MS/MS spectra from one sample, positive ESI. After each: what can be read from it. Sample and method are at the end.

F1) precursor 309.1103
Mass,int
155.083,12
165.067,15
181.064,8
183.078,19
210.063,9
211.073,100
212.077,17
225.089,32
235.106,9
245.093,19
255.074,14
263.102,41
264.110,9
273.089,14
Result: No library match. Tentative formulas, best first: C14H17N2O6+ (score 0.75, explains 90%). The first would be C14H16N2O6 as [M+H]+. Under C14H17N2O6+: peaks explained: 273.089 C14H13N2O4+, 263.102 C13H15N2O4+, 245.093 C13H13N2O3+, 235.106 C12H15N2O3+, 225.089 C10H13N2O4+, 211.073 C9H11N2O4+, 183.078 C8H11N2O3+, 181.064 C13H9O+, 165.067 C8H9N2O2+, 155.083 C7H11N2O2+. Precursor loses 2 H2O to 273.089, CH2O2 + H2O to 245.093. Elutes at 186 s.

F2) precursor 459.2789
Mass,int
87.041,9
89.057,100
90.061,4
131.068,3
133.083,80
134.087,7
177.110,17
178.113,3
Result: Composition C20H43O11+; not identified further. A better scan would help confirm this. Some main peaks are unassigned, so the spectrum may be mixed. Elutes at 187 s.

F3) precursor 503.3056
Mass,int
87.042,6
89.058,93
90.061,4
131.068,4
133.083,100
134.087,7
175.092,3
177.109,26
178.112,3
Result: Ion formula probably C22H47O12+. A better scan would help confirm this. Some main peaks are unassigned, so the spectrum may be mixed. Elutes at 193 s.

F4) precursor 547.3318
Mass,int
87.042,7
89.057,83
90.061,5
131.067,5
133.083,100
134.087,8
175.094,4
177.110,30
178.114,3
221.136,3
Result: Composition C24H51O13+; not identified further. A better scan would help confirm this. Some main peaks are unassigned, so the spectrum may be mixed. Elutes at 198 s.

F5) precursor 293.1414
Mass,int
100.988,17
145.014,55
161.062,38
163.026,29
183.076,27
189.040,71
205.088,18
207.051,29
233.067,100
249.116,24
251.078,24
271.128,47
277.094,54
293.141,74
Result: Reads as calcium adduct ion (CaC15H25O3+). Elutes at 198 s.

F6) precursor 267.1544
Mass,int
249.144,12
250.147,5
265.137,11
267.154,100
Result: Ion formula probably C13H24NaO4+. A better scan would help confirm this. Elutes at 201 s.

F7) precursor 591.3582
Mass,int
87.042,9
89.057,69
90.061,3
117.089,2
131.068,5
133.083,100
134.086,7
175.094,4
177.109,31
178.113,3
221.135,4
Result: Ion formula probably C26H55O14+. A better scan would help confirm this. Some main peaks are unassigned, so the spectrum may be mixed. Elutes at 203 s.

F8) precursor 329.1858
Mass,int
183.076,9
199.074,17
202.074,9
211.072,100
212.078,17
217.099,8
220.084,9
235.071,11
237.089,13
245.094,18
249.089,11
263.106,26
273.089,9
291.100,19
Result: Ion formula probably C19H25N2O3+. A better scan would help confirm this. Some main peaks are unassigned, so the spectrum may be mixed. Elutes at 209 s.

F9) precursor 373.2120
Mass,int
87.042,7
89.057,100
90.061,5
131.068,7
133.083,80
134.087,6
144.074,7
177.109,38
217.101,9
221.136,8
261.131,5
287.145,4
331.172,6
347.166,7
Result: Reads as magnesium adduct ion (MgC17H35NO4S+). Elutes at 215 s.

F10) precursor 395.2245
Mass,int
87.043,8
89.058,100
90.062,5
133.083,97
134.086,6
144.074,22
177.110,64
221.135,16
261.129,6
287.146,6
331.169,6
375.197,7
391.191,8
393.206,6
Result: Reads as magnesium adduct ion (MgC18H33N3O5+). Elutes at 219 s.

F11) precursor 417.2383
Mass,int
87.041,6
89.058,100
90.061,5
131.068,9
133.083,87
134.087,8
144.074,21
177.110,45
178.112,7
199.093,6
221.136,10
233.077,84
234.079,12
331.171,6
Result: Reads as magnesium adduct ion (MgC13H37N4O9+). Elutes at 222 s.

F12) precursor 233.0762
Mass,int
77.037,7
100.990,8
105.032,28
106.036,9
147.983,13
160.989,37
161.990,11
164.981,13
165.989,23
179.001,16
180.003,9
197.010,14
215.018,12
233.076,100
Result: Composition C11H14NaO4+; not identified further. Some main peaks are unassigned, so the spectrum may be mixed. Elutes at 223 s.

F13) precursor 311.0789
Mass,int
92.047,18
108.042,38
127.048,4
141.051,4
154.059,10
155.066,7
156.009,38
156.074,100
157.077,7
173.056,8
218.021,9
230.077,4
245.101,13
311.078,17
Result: Composition C12H15N4O4S+; not identified further. A better scan would help confirm this. Some main peaks are unassigned, so the spectrum may be mixed. Elutes at 233 s.

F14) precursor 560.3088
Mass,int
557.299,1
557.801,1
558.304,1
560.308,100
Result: Ion formula probably C27H46NO11+. A better scan would help confirm this. Elutes at 239 s.

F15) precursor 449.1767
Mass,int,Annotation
333.093,16,C15H18NaO7+
334.093,7,
447.279,7,
449.175,100,C21H30NaO9+ precursor
Result: Ion formula probably C21H30NaO9+. A better scan would help confirm this. Elutes at 304 s.

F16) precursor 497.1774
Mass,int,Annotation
129.050,6,
160.971,5,
233.077,15,C11H14NaO4+
277.067,21,C12H14NaO6+
375.140,4,C18H24NaO7+
381.093,15,C19H18NaO7+
382.094,5,
497.175,100,C25H30NaO9+ precursor
Result: C25H30NaO9+; most likely C25H30O9 as [M+Na]+. No structure assigned. Elutes at 342 s.

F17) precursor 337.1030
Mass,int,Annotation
77.036,2,
105.031,23,C5H6NaO+
106.034,3,
149.057,13,C7H10NaO2+
150.061,3,
160.988,14,
161.993,3,
178.999,7,
180.003,1,
197.009,3,
198.014,1,
215.021,1,
249.043,1,
337.102,100,C18H18NaO5+ precursor
Result: Likely Diethylene glycol dibenzoate, O=C(OCCOCCOC(=O)c1ccccc1)c1ccccc1 (C18H18O5, [M+Na]+). This ion alone may not settle the call. Elutes at 362 s.

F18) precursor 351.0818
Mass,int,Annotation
105.032,26,C5H6NaO+
149.058,100,C7H10NaO2+
150.060,15,
337.203,4,
Result: C18H16NaO6+; most likely C18H16O6 as [M+Na]+. No structure assigned. Class: Benzene and substituted derivatives. A better scan would help confirm this. Elutes at 365 s.

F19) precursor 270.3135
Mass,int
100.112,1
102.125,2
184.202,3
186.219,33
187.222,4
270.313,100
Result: Ion formula probably C18H40N+. A better scan would help confirm this. Elutes at 368 s.

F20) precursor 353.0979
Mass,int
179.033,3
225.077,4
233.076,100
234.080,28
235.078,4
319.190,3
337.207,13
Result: Ion formula probably C18H18NaO6+. A better scan would help confirm this. Some main peaks are unassigned, so the spectrum may be mixed. Elutes at 372 s.

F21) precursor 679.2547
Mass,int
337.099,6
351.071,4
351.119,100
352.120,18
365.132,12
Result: Ion formula probably C38H40NaO10+. Elutes at 383 s.

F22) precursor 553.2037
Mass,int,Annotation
105.029,6,
149.056,48,C7H10NaO2+
227.197,4,
333.090,5,
550.651,4,
553.204,100,C28H34NaO10+ precursor
Result: [M+Na]+ of C28H34O10; best candidate, uncertain: bis[2-(2-benzoyloxyethoxy)ethyl] hexanedioate, O=C(CCCCC(=O)OCCOCCOC(=O)c1ccccc1)OCCOCCOC(=O)c1ccccc1. Elutes at 403 s.
Ranked candidates for C28H34O10 [M+Na]+: bis[2-(2-benzoyloxyethoxy)ethyl] hexanedioate, O=C(CCCCC(=O)OCCOCCOC(=O)c1ccccc1)OCCOCCOC(=O)c1ccccc1, p=55%; something else, p=45%

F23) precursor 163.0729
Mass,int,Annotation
77.037,22,
95.046,4,C4H8NaO+ (C4H4O lost)
105.031,100,C5H6NaO+ (C3H6O lost)
106.036,10,
Result: Ion formula probably C8H12NaO2+. Possibly formed in the source. Elutes at 404 s.

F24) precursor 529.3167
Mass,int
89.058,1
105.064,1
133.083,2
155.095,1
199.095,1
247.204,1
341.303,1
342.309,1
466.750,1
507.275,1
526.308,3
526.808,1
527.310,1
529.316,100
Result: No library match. Formula: undetermined. Small ions: 105.064 C3H9N2O2+, 89.058 C4H9O2+. Elutes at 420 s.

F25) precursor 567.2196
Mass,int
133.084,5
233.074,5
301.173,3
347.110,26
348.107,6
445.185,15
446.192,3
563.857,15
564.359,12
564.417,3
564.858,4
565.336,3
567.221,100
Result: C29H36NaO10+; most likely C29H36O10 as [M+Na]+. No structure assigned. Elutes at 424 s.

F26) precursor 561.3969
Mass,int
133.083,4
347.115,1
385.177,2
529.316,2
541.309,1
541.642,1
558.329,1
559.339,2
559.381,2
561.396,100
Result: Ion formula probably C28H58NaO9+. Elutes at 425 s.

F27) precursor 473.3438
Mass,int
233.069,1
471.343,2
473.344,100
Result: Ion formula probably C24H50NaO7+. A better scan would help confirm this. Elutes at 426 s.

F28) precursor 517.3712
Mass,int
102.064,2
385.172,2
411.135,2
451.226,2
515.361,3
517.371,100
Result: Ion formula probably C26H54NaO8+. A better scan would help confirm this. Elutes at 428 s.

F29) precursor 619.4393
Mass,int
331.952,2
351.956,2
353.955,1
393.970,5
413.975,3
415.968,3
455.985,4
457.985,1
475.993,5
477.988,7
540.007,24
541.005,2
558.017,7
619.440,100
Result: Ion formula probably C31H64NaO10+. This ion alone may not settle the call. Elutes at 434 s.

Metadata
Organism or sample type: Homo sapiens
MS platform: maXis
Preparation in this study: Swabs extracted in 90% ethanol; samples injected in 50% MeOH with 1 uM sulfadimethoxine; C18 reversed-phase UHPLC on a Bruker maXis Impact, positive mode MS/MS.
Run details: clinical group: pregnant; material: vaginal swab; treatment: after probiotic supplement; method: C18 RP-UHPLC, positive, Bruker maXis Impact
Project: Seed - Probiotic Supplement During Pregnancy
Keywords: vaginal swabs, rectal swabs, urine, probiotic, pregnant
